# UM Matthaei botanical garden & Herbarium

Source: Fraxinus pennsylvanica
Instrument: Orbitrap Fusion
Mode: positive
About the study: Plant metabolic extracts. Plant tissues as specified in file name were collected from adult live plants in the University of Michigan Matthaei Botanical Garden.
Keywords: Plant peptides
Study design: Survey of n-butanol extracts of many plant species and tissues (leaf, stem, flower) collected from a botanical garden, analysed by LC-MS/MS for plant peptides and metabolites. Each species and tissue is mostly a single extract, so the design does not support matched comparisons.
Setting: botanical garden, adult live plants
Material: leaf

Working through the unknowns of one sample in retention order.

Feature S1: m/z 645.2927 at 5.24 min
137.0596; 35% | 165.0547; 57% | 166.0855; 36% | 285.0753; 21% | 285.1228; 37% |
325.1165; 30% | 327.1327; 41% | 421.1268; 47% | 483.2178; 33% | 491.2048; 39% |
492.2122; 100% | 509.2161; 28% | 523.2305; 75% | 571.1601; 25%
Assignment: Ion C35H41N4O8+, likely [M+H]+ of C35H40N4O8; structure open. Estimated probability 0.70.
Possible structures for C35H40N4O8 [M+H]+ (probability): C=CC1=C(C)C(Cc2[nH]c(C3c4[nH]c(Cc5[nH]c(C=O)c(C)c5CCO)c(C)c4C(=O)C3C(=O)OC)c(CCC(=O)O)c2C)NC1=O: 34%; C=CC1C(=O)NC(Cc2[nH]c(C3c4[nH]c(Cc5[nH]c(C=O)c(C)c5CCO)c(C)c4C(=O)C3C(=O)OC)c(CCC(=O)O)c2C)=C1C: 6%; C=CC1=C(C)C(CC2=NC(=C3c4[nH]c(Cc5[nH]c(C=O)c(C)c5CCO)c(C)c4C(=O)C3C(=O)OC)C(CCC(=O)O)C2C)NC1=O: 4%; something else: 56%
Annotated peaks: 137.0596 C8H9O2+; 165.0547 C9H9O3+; 166.0855 C9H12NO2+; 285.0753 C16H13O5+; 285.1228 C16H17N2O3+; 325.1165 C18H17N2O4+; 327.1327 C18H19N2O4+; 421.1268 C24H21O7+; 491.2048 C29H31O7+; 492.2122 C27H30N3O6+

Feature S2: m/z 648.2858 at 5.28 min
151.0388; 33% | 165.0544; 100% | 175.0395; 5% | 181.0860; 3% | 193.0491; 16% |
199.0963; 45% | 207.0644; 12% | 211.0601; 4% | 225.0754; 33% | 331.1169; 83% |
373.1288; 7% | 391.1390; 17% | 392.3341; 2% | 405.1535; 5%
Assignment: Tentatively CC=C1C(OC2OC(CO)C(O)C(O)C2O)OC=C(C(=O)OC)C1CC(=O)OCC(C(=O)OC)C1CCC(C)C1C(=O)OC or a related isomer (C29H42O15, [M+NH4]+). Estimated probability 0.51.
Possible structures for C29H42O15 [M+NH4]+ (probability): CC=C1C(OC2OC(CO)C(O)C(O)C2O)OC=C(C(=O)OC)C1CC(=O)OCC(C(=O)OC)C1CCC(C)C1C(=O)OC: 38%; C=CC1C(OC2OC(CO)C(O)C(O)C2O)OC=C(C(=O)OC)C1CC(=O)OC1CC2C(COC(O)C2C(=O)OCC)C1C (in silico): 3%; something else: 59%
Annotated peaks: 151.0388 C8H7O3+; 165.0544 C9H9O3+; 175.0395 C10H7O3+; 193.0491 C10H9O4+; 199.0963 C10H15O4+; 207.0644 C11H11O4+; 211.0601 C10H11O5+; 225.0754 C11H13O5+; 331.1169 C18H19O6+

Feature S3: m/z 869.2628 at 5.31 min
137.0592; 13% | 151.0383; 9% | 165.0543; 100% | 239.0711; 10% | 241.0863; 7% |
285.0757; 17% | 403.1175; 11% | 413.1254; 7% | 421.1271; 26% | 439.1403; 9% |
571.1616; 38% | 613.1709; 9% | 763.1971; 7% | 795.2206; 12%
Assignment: Tentative composition C39H47O22+. The selected precursor is its M+2 isotope peak. Estimated probability 0.73.

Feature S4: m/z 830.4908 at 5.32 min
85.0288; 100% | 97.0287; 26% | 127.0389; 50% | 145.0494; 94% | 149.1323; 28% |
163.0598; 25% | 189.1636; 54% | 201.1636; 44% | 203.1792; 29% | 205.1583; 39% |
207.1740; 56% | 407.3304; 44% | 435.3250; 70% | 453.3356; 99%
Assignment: Tentatively CC1(C)CCC2(C(=O)OC3OC(CO)C(O)C(O)C3OC3OC(CO)C(O)C(O)C3O)CCC3(C)C(=CCC4C5(C)CC(O)C(O)C(C)(C)C5CCC43C)C2C1O or a related isomer (C42H68O15, [M+NH4]+). Estimated probability 0.52.
Possible structures for C42H68O15 [M+NH4]+ (probability): CC1(C)CCC2(C(=O)OC3OC(CO)C(O)C(O)C3OC3OC(CO)C(O)C(O)C3O)CCC3(C)C(=CCC4C5(C)CC(O)C(O)C(C)(C)C5CCC43C)C2C1O: 33%; CC1(C)CCC2(C(=O)OC3OC(COC4OC(CO)C(O)C(O)C4O)C(O)C(O)C3O)CCC3(C)C(=CCC4C5(C)CC(O)C(O)C(C)(C)C5CCC43C)C2C1O: 3%; something else: 64%
Annotated peaks: 85.0288 C4H5O2+; 97.0287 C5H5O2+; 127.0389 C6H7O3+; 145.0494 C6H9O4+; 149.1323 C11H17+; 163.0598 C6H11O5+; 189.1636 C14H21+; 201.1636 C15H21+; 203.1792 C15H23+; 205.1583 C14H21O+; 207.1740 C14H23O+; 407.3304 C29H43O+; 435.3250 C30H43O2+; 453.3356 C30H45O3+

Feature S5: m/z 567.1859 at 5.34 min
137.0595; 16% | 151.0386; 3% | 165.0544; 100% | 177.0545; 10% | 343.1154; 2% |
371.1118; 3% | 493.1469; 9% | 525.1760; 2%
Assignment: Tentative composition C30H31O11+. Estimated probability 0.73.
Annotated peaks: 137.0595 C8H9O2+; 165.0544 C9H9O3+; 177.0545 C10H9O3+; 493.1469 C27H25O9+ (loss of C3H6O2)

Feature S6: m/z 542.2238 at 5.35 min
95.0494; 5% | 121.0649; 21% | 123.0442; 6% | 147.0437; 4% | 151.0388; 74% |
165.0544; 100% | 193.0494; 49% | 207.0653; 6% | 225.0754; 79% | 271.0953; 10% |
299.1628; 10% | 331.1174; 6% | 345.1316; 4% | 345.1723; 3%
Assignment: Tentatively Ligstroside, CC=C1C(OC2OC(CO)C(O)C(O)C2O)OC=C(C(=O)OC)C1CC(=O)OCCc1ccc(O)cc1 or a related isomer (C25H32O12, [M+NH4]+). Estimated probability 0.52.
Possible structures for C25H32O12 [M+NH4]+ (probability): Ligstroside, CC=C1C(OC2OC(CO)C(O)C(O)C2O)OC=C(C(=O)OC)C1CC(=O)OCCc1ccc(O)cc1: 24%; CC=C1C(OC2OC(CO)C(O)C(O)C2O)OC=C(C(=O)OC)C1CC(=O)Oc1ccc(CCO)cc1: 9%; something else: 67%
Annotated peaks: 95.0494 C6H7O+; 121.0649 C8H9O+; 123.0442 C7H7O2+; 147.0437 C9H7O2+; 151.0388 C8H7O3+; 165.0544 C9H9O3+; 193.0494 C10H9O4+; 207.0653 C11H11O4+; 225.0754 C11H13O5+; 271.0953 C16H15O4+; 299.1628 C19H23O3+; 331.1174 C18H19O6+

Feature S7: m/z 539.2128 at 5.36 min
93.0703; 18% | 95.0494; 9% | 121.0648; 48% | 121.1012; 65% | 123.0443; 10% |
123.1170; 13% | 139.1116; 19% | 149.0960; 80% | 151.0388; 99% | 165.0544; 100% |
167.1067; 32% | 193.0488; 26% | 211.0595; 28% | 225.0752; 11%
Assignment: Ion C26H35O12+, likely [M+H]+ of C26H34O12; structure open. Estimated probability 0.83.
Annotated peaks: 93.0703 C7H9+; 95.0494 C6H7O+; 121.0648 C8H9O+; 121.1012 C9H13+; 123.0443 C7H7O2+; 123.1170 C9H15+; 139.1116 C9H15O+; 149.0960 C10H13O+; 151.0388 C8H7O3+; 165.0544 C9H9O3+; 167.1067 C10H15O2+; 193.0488 C10H9O4+; 211.0595 C10H11O5+; 225.0752 C11H13O5+

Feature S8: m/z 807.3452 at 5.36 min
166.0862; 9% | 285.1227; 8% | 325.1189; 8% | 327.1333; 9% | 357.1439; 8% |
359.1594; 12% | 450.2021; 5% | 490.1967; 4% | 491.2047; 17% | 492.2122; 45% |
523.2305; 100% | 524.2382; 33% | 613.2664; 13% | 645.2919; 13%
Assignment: Tentatively C=CC1=C(C)C(Cc2[nH]c(C3c4[nH]c(Cc5[nH]c(C=O)c(C)c5CCOC5OC(CO)C(O)C(O)C5O)c(C)c4C(=O)C3C(=O)OC)c(CCC(=O)O)c2C)NC1=O or a related isomer (C41H50N4O13, [M+H]+). A better scan would help confirm this. Estimated probability 0.53.
Possible structures for C41H50N4O13 [M+H]+ (probability): C=CC1=C(C)C(Cc2[nH]c(C3c4[nH]c(Cc5[nH]c(C=O)c(C)c5CCOC5OC(CO)C(O)C(O)C5O)c(C)c4C(=O)C3C(=O)OC)c(CCC(=O)O)c2C)NC1=O: 53%; something else: 47%
Annotated peaks: 166.0862 C9H12NO2+; 285.1227 C16H17N2O3+; 325.1189 C18H17N2O4+; 327.1333 C18H19N2O4+; 357.1439 C19H21N2O5+; 359.1594 C19H23N2O5+; 450.2021 C25H28N3O5+; 490.1967 C27H28N3O6+; 492.2122 C27H30N3O6+; 524.2382 C28H34N3O7+; 645.2919 C35H41N4O8+

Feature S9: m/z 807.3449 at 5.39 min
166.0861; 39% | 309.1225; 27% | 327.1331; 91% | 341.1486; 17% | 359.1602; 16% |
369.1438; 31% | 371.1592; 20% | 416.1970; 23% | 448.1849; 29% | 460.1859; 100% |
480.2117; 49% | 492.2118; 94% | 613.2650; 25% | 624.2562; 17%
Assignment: Tentatively C=CC1=C(C)C(Cc2[nH]c(C3c4[nH]c(Cc5[nH]c(C=O)c(C)c5CCOC5OC(CO)C(O)C(O)C5O)c(C)c4C(=O)C3C(=O)OC)c(CCC(=O)O)c2C)NC1=O or a related isomer (C41H50N4O13, [M+H]+). Likely class: Tetrapyrroles and derivatives. Estimated probability 0.57.
Possible structures for C41H50N4O13 [M+H]+ (probability): C=CC1=C(C)C(Cc2[nH]c(C3c4[nH]c(Cc5[nH]c(C=O)c(C)c5CCOC5OC(CO)C(O)C(O)C5O)c(C)c4C(=O)C3C(=O)OC)c(CCC(=O)O)c2C)NC1=O: 57%; something else: 43%
Annotated peaks: 166.0861 C9H12NO2+; 309.1225 C18H17N2O3+; 327.1331 C18H19N2O4+; 341.1486 C19H21N2O4+; 359.1602 C19H23N2O5+; 369.1438 C20H21N2O5+; 371.1592 C20H23N2O5+; 416.1970 C25H26N3O3+; 448.1849 C25H26N3O5+; 460.1859 C26H26N3O5+; 480.2117 C26H30N3O6+; 492.2118 C27H30N3O6+

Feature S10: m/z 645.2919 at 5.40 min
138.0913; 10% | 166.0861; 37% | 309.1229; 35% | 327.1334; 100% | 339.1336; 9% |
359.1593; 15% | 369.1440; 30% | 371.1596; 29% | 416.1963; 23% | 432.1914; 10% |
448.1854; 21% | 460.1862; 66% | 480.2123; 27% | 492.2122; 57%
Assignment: Tentatively C=CC1=C(C)C(CC2=NC(=C3c4[nH]c(Cc5[nH]c(C=O)c(C)c5CCO)c(C)c4C(=O)C3C(=O)OC)C(CCC(=O)O)C2C)NC1=O or a related isomer (C35H40N4O8, [M+H]+). Estimated probability 0.51.
Possible structures for C35H40N4O8 [M+H]+ (probability): C=CC1=C(C)C(CC2=NC(=C3c4[nH]c(Cc5[nH]c(C=O)c(C)c5CCO)c(C)c4C(=O)C3C(=O)OC)C(CCC(=O)O)C2C)NC1=O: 30%; something else: 70%
Annotated peaks: 138.0913 C8H12NO+; 166.0861 C9H12NO2+; 309.1229 C18H17N2O3+; 327.1334 C18H19N2O4+; 339.1336 C19H19N2O4+; 359.1593 C19H23N2O5+; 369.1440 C20H21N2O5+; 371.1596 C20H23N2O5+; 416.1963 C25H26N3O3+; 432.1914 C25H26N3O4+; 448.1854 C25H26N3O5+; 460.1862 C26H26N3O5+; 480.2123 C26H30N3O6+; 492.2122 C27H30N3O6+

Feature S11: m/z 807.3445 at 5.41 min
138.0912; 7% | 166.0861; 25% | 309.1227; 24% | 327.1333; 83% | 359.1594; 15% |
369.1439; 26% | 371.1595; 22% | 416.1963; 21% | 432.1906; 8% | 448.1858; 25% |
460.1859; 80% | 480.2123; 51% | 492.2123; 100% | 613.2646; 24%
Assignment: Tentatively C=CC1=C(C)C(Cc2[nH]c(C3c4[nH]c(Cc5[nH]c(C=O)c(C)c5CCOC5OC(CO)C(O)C(O)C5O)c(C)c4C(=O)C3C(=O)OC)c(CCC(=O)O)c2C)NC1=O or a related isomer (C41H50N4O13, [M+H]+). Estimated probability 0.59.
Possible structures for C41H50N4O13 [M+H]+ (probability): C=CC1=C(C)C(Cc2[nH]c(C3c4[nH]c(Cc5[nH]c(C=O)c(C)c5CCOC5OC(CO)C(O)C(O)C5O)c(C)c4C(=O)C3C(=O)OC)c(CCC(=O)O)c2C)NC1=O: 59%; something else: 41%
Annotated peaks: 138.0912 C8H12NO+; 166.0861 C9H12NO2+; 309.1227 C18H17N2O3+; 327.1333 C18H19N2O4+; 359.1594 C19H23N2O5+; 369.1439 C20H21N2O5+; 371.1595 C20H23N2O5+; 416.1963 C25H26N3O3+; 432.1906 C25H26N3O4+; 448.1858 C25H26N3O5+; 460.1859 C26H26N3O5+; 480.2123 C26H30N3O6+; 492.2123 C27H30N3O6+

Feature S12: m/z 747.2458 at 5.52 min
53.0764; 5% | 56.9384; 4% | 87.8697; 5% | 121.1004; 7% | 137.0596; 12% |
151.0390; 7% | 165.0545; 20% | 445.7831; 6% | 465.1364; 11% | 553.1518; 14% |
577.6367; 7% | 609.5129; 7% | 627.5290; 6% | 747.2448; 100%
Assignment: Low-mass fragments fit 121.1004 C9H13+. Formula candidates: C34H44NaO17+ (55% of fragment height). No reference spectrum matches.

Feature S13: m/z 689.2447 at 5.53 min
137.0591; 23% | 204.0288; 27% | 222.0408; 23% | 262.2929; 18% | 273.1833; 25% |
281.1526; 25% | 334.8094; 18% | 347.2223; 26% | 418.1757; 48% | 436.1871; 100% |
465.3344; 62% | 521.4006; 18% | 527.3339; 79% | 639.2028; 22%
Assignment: Composition C35H37N4O11+; not identified further. A better scan would help confirm this.

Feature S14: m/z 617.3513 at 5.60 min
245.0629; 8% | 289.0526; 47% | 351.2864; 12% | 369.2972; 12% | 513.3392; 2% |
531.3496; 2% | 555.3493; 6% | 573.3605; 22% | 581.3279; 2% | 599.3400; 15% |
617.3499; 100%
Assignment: Ion C29H54NaO12+, likely [M+Na]+ of C29H54O12; structure open. Estimated probability 0.88.
Annotated peaks: 245.0629 C8H14NaO7+; 289.0526 C9H14NaO9+; 351.2864 C20H40NaO3+; 369.2972 C20H42NaO4+; 531.3496 C26H52NaO9+ (loss of C3H2O3); 555.3493 C28H52NaO9+ (loss of CH2O3); 573.3605 C28H54NaO10+ (loss of CO2); 599.3400 C29H52NaO11+ (loss of H2O); 617.3499 C29H54NaO12+ precursor

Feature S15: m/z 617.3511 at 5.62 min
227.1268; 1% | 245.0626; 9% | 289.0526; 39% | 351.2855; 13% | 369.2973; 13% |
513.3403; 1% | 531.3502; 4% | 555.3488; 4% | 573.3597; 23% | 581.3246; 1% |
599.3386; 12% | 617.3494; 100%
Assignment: Ion C29H54NaO12+, likely [M+Na]+ of C29H54O12; structure open. Estimated probability 0.88.
Annotated peaks: 245.0626 C8H14NaO7+; 289.0526 C9H14NaO9+; 351.2855 C20H40NaO3+; 369.2973 C20H42NaO4+; 531.3502 C26H52NaO9+ (loss of C3H2O3); 555.3488 C28H52NaO9+ (loss of CH2O3); 573.3597 C28H54NaO10+ (loss of CO2); 599.3386 C29H52NaO11+ (loss of H2O); 617.3494 C29H54NaO12+ precursor

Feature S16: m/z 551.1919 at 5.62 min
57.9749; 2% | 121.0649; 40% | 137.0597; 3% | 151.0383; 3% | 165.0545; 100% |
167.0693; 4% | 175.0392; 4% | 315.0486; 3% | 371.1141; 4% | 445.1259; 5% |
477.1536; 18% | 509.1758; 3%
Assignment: Tentative composition C30H31O10+. Estimated probability 0.50.
Annotated peaks: 121.0649 C8H9O+; 165.0545 C9H9O3+; 167.0693 C9H11O3+; 175.0392 C10H7O3+; 445.1259 C26H21O7+; 477.1536 C27H25O8+ (loss of C3H6O2)

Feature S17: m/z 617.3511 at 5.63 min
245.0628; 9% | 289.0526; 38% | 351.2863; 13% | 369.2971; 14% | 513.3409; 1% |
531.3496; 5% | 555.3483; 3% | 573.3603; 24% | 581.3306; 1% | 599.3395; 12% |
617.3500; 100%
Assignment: Ion C29H54NaO12+, likely [M+Na]+ of C29H54O12; structure open. Estimated probability 0.88.
Annotated peaks: 245.0628 C8H14NaO7+; 289.0526 C9H14NaO9+; 351.2863 C20H40NaO3+; 369.2971 C20H42NaO4+; 531.3496 C26H52NaO9+ (loss of C3H2O3); 555.3483 C28H52NaO9+ (loss of CH2O3); 573.3603 C28H54NaO10+ (loss of CO2); 599.3395 C29H52NaO11+ (loss of H2O); 617.3500 C29H54NaO12+ precursor

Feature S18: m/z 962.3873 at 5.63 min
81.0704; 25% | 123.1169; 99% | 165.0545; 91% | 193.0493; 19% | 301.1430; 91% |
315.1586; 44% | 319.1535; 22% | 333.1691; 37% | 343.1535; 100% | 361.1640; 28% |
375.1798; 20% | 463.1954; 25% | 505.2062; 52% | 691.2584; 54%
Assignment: Low-mass fragments fit 123.1169 C9H15+, 81.0704 C6H9+. No formula scored well. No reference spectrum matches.

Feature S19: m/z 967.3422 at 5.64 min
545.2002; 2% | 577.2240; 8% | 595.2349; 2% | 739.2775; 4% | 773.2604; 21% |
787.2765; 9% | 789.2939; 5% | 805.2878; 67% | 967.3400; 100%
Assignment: Losses from the precursor: C6H10O5 to 805.2878, C6H12O6 to 787.2765. No formula scored well. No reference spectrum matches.

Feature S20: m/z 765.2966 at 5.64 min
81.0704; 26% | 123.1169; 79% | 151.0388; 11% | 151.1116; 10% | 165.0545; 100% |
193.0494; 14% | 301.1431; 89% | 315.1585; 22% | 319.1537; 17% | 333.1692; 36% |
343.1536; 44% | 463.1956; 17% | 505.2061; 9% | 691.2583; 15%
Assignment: Tentative composition C35H50NaO17+. Another ion of the same compound would help confirm this. Estimated probability 0.52.
Annotated peaks: 81.0704 C6H9+; 123.1169 C9H15+; 151.0388 C8H7O3+; 151.1116 C10H15O+; 165.0545 C9H9O3+; 193.0494 C10H9O4+; 301.1431 C18H21O4+; 315.1585 C19H23O4+; 319.1537 C18H23O5+; 333.1692 C19H25O5+; 343.1536 C20H23O5+

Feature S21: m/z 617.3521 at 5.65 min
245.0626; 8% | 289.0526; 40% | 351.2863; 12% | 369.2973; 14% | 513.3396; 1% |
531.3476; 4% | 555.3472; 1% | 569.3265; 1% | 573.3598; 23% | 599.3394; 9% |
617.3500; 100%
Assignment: Ion C29H54NaO12+, likely [M+Na]+ of C29H54O12; structure open. Estimated probability 0.88.
Annotated peaks: 245.0626 C8H14NaO7+; 289.0526 C9H14NaO9+; 351.2863 C20H40NaO3+; 369.2973 C20H42NaO4+; 531.3476 C26H52NaO9+ (loss of C3H2O3); 573.3598 C28H54NaO10+ (loss of CO2); 599.3394 C29H52NaO11+ (loss of H2O); 617.3500 C29H54NaO12+ precursor

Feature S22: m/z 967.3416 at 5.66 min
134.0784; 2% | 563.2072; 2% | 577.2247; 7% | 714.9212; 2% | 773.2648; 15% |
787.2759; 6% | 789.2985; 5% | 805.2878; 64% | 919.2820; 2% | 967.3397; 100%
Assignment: Losses from the precursor: C6H10O5 to 805.2878, C6H12O6 to 787.2759. No formula scored well. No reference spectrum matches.

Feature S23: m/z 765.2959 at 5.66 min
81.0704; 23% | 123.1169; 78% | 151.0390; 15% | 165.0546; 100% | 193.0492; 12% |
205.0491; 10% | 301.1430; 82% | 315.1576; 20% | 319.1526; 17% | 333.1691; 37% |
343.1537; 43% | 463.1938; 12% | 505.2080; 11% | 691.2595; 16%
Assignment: Ion C35H50NaO17+, likely [M+Na]+ of C35H50O17; structure open. Another ion of the same compound would help confirm this. Estimated probability 0.70.
Annotated peaks: 81.0704 C6H9+; 123.1169 C9H15+; 151.0390 C8H7O3+; 165.0546 C9H9O3+; 193.0492 C10H9O4+; 205.0491 C11H9O4+; 301.1430 C18H21O4+; 333.1691 C19H25O5+; 343.1537 C20H23O5+; 505.2080 C26H33O10+

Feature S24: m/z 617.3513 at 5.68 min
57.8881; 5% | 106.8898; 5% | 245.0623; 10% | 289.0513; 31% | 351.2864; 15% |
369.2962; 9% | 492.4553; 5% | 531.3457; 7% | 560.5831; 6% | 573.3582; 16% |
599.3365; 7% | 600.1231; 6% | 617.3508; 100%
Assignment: Ion C29H54NaO12+, likely [M+Na]+ of C29H54O12; structure open.

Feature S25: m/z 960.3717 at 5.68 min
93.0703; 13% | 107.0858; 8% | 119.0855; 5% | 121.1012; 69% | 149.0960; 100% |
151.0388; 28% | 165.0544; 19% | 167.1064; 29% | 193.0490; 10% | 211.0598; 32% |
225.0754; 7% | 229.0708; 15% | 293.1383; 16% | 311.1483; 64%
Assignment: Low-mass fragments fit 149.0960 C10H13O+, 121.1012 C9H13+, 107.0858 C8H11+, 93.0703 C7H9+. No formula scored well. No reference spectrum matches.

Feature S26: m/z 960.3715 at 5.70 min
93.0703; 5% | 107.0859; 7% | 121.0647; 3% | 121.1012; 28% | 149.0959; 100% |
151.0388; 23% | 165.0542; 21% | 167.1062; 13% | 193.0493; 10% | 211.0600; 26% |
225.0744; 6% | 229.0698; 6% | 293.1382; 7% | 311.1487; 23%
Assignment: Low-mass fragments fit 149.0959 C10H13O+, 121.1012 C9H13+, 107.0859 C8H11+. No formula scored well. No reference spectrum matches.

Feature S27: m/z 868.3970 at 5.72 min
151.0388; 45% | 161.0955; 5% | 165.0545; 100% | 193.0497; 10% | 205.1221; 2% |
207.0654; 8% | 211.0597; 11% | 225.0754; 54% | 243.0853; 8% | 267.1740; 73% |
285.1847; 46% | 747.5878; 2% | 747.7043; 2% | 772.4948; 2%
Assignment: Ion C42H62NO18+, likely [M+NH4]+ of C42H58O18; structure open. Estimated probability 0.74.
Annotated peaks: 151.0388 C8H7O3+; 161.0955 C11H13O+; 165.0545 C9H9O3+; 193.0497 C10H9O4+; 207.0654 C11H11O4+; 211.0597 C10H11O5+; 225.0754 C11H13O5+; 243.0853 C11H15O6+; 267.1740 C19H23O+; 285.1847 C19H25O2+

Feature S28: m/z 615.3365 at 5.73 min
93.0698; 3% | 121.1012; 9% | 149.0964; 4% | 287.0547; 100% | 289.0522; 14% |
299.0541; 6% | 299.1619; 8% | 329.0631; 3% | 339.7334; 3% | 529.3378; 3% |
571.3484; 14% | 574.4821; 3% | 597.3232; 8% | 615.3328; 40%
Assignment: Ion C29H52NaO12+, likely [M+Na]+ of C29H52O12; structure open. A better scan would help confirm this. Estimated probability 0.77.
Annotated peaks: 121.1012 C9H13+; 287.0547 C15H11O6+; 289.0522 C9H14NaO9+; 597.3232 C29H50NaO11+ (loss of H2O); 615.3328 C29H52NaO12+ precursor

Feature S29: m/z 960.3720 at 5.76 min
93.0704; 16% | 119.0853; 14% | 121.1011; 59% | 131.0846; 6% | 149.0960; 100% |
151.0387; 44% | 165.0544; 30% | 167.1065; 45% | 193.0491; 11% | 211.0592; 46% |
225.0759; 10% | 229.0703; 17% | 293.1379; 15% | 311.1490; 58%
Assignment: Low-mass fragments fit 149.0960 C10H13O+, 121.1011 C9H13+, 119.0853 C9H11+, 93.0704 C7H9+. No formula scored well. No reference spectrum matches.
